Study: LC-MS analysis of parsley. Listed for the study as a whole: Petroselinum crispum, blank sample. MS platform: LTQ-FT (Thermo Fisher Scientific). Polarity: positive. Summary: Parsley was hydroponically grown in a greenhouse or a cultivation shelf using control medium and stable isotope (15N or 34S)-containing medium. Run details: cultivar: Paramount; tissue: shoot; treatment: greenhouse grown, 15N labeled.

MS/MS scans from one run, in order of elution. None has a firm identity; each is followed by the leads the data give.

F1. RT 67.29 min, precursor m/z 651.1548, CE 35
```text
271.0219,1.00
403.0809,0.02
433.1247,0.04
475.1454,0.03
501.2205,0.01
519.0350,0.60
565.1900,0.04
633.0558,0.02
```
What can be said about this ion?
Composition C29H31O17+; not identified further. This scan alone may not settle the call.

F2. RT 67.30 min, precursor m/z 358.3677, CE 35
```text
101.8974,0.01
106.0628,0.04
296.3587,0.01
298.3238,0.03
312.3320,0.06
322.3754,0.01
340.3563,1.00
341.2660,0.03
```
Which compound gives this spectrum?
Tentative composition C22H48NO2+. This scan alone may not settle the call.
Annotated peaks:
- 340.3563 C22H46NO+ (H2O lost)

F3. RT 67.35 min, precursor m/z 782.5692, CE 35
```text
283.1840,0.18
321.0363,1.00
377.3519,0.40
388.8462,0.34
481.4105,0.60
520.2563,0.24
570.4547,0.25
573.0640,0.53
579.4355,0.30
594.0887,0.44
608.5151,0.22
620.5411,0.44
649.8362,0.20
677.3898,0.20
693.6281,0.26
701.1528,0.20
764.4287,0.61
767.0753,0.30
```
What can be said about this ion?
Tentative composition C44H81NO8P+. Much of the strong signal is not assigned to this ion.

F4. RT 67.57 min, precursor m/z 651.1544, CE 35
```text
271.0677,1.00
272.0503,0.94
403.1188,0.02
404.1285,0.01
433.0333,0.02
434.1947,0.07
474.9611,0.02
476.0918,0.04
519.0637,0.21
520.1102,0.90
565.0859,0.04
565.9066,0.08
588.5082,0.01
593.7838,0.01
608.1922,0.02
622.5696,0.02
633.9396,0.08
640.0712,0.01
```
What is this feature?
Composition C29H31O17+; not identified further. This scan alone may not settle the call.

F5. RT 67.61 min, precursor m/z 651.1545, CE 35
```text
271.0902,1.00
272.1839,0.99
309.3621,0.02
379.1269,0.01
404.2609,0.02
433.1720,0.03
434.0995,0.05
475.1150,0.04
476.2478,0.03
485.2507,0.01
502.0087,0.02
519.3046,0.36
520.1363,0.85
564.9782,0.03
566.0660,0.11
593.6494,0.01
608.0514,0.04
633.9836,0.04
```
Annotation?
Composition C29H31O17+; not identified further. This scan alone may not settle the call. Much of the strong signal is not assigned to this ion.

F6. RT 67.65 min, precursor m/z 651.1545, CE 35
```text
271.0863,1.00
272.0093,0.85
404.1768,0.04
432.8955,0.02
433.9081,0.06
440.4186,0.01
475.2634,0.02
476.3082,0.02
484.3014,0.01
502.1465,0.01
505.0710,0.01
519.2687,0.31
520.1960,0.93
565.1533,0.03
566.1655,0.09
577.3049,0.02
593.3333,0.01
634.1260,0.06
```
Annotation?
Composition C29H31O17+; not identified further. This scan alone may not settle the call. Much of the strong signal is not assigned to this ion.

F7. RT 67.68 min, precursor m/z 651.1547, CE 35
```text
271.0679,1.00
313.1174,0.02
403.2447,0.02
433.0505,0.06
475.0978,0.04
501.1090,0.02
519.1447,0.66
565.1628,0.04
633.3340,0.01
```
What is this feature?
Composition C29H31O17+; not identified further. This scan alone may not settle the call.

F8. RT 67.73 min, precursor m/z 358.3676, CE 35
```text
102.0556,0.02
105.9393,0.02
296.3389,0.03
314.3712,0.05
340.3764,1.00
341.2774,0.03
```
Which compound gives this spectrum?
Tentative composition C22H48NO2+. Much of the strong signal is not assigned to this ion.

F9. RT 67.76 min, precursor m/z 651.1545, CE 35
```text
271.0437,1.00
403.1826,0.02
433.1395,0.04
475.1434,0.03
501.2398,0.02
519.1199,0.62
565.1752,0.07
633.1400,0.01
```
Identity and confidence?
Composition C29H31O17+; not identified further. This scan alone may not settle the call.
Annotated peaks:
- 271.0437 C11H11O8+

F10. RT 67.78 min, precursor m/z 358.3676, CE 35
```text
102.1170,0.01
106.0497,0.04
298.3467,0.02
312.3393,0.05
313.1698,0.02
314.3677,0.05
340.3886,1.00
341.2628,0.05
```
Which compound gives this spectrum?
Tentative composition C22H48NO2+. Much of the strong signal is not assigned to this ion.

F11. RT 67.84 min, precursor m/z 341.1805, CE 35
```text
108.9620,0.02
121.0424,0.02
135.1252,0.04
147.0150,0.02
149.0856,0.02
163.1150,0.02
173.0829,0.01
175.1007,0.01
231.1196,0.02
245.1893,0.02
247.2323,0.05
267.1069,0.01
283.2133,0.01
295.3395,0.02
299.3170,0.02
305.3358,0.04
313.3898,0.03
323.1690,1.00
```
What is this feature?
Formula candidates: C14H29O9+ (30% of fragment height). The first would be C14H28O9 as [M+H]+. Losses from the precursor: H2O to 323.1690.

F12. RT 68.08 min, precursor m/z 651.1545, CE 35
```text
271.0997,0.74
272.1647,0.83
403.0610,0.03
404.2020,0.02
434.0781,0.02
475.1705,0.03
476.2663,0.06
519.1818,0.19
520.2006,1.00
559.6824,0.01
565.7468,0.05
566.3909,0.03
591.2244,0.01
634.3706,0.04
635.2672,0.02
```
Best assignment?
Composition C29H31O17+; not identified further. This scan alone may not settle the call. Much of the strong signal is not assigned to this ion.

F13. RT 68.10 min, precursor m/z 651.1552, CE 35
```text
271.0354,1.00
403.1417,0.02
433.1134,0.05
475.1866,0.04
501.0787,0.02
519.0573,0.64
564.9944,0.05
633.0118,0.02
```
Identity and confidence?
Composition C29H31O17+; not identified further. This scan alone may not settle the call. Much of the strong signal is not assigned to this ion.

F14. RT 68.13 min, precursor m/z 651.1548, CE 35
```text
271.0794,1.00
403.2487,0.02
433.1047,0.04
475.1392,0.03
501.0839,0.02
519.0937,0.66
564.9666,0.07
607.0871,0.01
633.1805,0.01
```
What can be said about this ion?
Composition C29H31O17+; not identified further. This scan alone may not settle the call.

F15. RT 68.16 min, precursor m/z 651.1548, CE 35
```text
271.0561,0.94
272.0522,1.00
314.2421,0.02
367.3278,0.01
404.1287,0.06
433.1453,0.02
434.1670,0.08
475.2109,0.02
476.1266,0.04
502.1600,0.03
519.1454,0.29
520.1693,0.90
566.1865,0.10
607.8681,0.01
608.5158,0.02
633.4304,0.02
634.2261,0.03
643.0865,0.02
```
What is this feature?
Composition C29H31O17+; not identified further. This scan alone may not settle the call.

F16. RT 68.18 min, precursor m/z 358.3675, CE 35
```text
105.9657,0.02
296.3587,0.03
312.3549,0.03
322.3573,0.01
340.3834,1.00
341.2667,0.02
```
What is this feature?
Tentative composition C22H48NO2+. Much of the strong signal is not assigned to this ion.

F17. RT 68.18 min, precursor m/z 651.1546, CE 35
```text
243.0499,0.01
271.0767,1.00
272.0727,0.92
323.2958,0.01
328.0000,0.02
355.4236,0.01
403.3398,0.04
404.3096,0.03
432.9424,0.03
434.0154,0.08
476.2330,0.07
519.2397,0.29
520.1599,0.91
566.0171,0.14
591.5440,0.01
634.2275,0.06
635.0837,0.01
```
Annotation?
Composition C29H31O17+; not identified further. This scan alone may not settle the call.
Annotated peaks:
- 520.1599 C25H28O12+•
- 271.0767 C19H11O2+

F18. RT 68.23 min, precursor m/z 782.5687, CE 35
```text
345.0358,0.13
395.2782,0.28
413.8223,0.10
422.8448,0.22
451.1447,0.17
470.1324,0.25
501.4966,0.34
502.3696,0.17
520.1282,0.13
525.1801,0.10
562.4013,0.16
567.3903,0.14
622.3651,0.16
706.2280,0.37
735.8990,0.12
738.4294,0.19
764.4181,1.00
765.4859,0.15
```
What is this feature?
Tentative composition C44H81NO8P+. Much of the strong signal is not assigned to this ion.

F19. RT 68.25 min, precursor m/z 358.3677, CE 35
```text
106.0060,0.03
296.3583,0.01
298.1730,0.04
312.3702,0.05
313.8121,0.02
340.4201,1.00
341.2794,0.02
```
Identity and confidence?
Tentative composition C22H48NO2+. Much of the strong signal is not assigned to this ion.

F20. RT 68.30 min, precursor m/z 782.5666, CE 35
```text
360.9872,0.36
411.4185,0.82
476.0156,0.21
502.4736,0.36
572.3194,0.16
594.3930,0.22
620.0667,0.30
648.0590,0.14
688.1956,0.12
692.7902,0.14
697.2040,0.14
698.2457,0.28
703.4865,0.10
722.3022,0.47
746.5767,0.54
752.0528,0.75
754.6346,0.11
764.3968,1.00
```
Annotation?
Tentative composition C44H81NO8P+. This scan alone may not settle the call. Much of the strong signal is not assigned to this ion.

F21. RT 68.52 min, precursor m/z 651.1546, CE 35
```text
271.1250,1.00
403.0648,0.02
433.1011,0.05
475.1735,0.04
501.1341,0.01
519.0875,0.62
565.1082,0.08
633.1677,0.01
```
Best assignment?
Formula candidates: C23H32N4O16P+ (96% of fragment height).

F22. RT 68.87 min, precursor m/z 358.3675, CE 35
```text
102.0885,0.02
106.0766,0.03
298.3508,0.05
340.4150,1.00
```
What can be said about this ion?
Tentative composition C22H48NO2+. Much of the strong signal is not assigned to this ion.

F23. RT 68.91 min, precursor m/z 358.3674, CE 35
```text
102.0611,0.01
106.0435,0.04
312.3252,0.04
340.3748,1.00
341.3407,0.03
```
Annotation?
Tentative composition C22H48NO2+. Much of the strong signal is not assigned to this ion.

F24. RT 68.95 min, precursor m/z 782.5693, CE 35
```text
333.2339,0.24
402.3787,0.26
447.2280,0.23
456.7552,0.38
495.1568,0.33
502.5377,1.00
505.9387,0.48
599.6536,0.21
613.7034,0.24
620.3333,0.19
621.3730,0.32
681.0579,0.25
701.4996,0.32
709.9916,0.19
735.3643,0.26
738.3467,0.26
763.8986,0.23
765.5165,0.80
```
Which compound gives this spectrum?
Tentative composition C44H81NO8P+. Much of the strong signal is not assigned to this ion.

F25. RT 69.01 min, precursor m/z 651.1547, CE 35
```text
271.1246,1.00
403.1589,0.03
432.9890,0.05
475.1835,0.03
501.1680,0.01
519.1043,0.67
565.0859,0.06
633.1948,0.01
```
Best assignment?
Formula candidates: C23H32N4O16P+ (96% of fragment height).
